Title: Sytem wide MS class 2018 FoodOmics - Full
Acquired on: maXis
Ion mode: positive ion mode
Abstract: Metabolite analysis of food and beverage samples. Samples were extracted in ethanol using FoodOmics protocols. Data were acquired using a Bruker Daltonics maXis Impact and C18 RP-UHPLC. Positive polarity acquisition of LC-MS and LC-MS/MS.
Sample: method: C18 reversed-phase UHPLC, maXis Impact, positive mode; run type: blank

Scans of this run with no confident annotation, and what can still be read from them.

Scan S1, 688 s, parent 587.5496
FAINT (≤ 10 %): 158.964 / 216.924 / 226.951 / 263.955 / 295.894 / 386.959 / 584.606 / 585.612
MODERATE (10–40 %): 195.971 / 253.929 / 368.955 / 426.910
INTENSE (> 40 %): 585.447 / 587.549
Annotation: Likely inorganic or metal-containing ion.

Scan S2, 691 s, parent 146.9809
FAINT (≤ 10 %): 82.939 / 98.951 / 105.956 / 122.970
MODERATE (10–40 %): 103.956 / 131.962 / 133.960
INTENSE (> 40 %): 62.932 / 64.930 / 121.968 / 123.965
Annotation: Likely inorganic or metal-containing ion.

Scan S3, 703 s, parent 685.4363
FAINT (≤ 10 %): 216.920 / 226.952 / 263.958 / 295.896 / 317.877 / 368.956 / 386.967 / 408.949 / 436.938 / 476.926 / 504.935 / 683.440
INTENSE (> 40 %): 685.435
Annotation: Ion formula C42H63NaO4P+; adduct and structure open. Another ion of the same compound would help confirm this.

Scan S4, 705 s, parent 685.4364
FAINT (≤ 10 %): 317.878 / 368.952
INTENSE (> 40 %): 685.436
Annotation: Ion formula C42H63NaO4P+; adduct and structure open. Another ion of the same compound would help confirm this.

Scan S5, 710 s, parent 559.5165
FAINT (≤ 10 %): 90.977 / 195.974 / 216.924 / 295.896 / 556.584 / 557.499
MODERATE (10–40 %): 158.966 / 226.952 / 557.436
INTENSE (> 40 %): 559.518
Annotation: Likely inorganic or metal-containing ion.

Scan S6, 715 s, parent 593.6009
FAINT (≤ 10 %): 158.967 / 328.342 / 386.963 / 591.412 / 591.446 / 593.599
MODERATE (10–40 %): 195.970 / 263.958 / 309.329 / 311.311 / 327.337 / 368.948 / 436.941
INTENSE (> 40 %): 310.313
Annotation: Ion formula probably C38H77N2O2+. This scan alone may not settle the call.

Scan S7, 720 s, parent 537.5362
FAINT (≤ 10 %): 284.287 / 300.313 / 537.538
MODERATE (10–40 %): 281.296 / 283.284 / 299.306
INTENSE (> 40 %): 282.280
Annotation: [M+H]+ of C34H68N2O2; a weak lead is N-[2-(hexadecanoylamino)ethyl]hexadecanamide, CCCCCCCCCCCCCCCC(=O)NCCNC(=O)CCCCCCCCCCCCCCC or something close to it. Class: Fatty Acyls.
Peaks:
- 537.538: precursor
- 299.306: C18H39N2O+
- 282.280: C18H36NO+
- 281.296: C18H37N2+
Candidates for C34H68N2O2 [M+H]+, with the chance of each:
- 0.68 N-[2-(hexadecanoylamino)ethyl]hexadecanamide, CCCCCCCCCCCCCCCC(=O)NCCNC(=O)CCCCCCCCCCCCCCC
- 0.32 none of these

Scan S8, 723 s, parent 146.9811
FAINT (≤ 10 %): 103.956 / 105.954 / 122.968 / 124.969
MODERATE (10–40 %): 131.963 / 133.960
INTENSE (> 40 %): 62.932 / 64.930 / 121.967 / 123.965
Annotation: Likely inorganic or metal-containing ion.

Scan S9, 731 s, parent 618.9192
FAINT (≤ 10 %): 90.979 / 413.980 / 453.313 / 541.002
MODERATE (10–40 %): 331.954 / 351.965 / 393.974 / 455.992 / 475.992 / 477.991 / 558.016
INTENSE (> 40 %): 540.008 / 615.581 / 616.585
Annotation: Likely inorganic or metal-containing ion. This scan alone may not settle the call.

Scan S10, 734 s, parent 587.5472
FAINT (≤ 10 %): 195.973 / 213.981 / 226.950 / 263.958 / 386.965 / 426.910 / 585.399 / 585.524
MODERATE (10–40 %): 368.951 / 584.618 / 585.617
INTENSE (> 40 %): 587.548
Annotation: Likely inorganic or metal-containing ion.

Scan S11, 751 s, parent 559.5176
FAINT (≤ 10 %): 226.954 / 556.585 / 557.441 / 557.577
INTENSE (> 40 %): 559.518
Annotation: Likely inorganic or metal-containing ion.

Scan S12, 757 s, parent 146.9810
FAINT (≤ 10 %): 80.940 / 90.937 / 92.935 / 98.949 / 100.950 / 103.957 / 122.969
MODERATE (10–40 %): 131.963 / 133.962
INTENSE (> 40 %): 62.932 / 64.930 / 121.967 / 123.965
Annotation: Likely inorganic or metal-containing ion.

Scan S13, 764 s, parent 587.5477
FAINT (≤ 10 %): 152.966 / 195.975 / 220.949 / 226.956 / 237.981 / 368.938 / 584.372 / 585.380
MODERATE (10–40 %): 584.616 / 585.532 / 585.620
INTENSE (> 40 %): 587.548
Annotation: Likely inorganic or metal-containing ion.

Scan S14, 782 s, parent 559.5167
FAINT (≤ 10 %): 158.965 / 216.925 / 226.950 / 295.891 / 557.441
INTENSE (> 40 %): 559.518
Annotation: Likely inorganic or metal-containing ion.

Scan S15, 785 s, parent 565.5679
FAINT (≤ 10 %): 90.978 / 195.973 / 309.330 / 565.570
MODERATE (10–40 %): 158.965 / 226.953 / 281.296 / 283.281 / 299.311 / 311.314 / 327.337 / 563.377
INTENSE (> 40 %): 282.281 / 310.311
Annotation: Ion formula probably C36H73N2O2+. This spectrum alone may not be enough to confirm it.

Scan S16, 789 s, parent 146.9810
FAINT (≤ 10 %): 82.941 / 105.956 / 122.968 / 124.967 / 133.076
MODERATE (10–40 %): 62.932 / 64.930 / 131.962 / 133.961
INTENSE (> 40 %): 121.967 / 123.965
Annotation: Likely inorganic or metal-containing ion.

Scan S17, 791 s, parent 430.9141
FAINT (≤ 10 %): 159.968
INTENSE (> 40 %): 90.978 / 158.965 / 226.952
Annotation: Probably not a sample metabolite as such: salt cluster ion, C6H6O12Na7+.

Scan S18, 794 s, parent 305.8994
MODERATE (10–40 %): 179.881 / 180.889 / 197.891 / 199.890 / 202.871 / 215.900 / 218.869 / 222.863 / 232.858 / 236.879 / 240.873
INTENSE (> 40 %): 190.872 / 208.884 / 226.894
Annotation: Likely inorganic or metal-containing ion.

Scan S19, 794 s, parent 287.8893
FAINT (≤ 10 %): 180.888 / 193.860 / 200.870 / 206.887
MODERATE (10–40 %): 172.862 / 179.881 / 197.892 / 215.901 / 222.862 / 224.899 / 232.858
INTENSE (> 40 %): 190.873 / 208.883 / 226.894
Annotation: Likely inorganic or metal-containing ion.

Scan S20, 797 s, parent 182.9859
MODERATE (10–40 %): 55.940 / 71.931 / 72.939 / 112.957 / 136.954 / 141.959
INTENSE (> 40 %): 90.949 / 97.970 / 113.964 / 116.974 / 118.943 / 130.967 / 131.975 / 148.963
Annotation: Likely inorganic or metal-containing ion.

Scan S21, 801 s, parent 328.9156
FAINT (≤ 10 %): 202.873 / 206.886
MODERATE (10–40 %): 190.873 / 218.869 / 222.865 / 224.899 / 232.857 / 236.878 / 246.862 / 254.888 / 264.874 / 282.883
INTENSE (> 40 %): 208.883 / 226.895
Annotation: Likely inorganic or metal-containing ion.
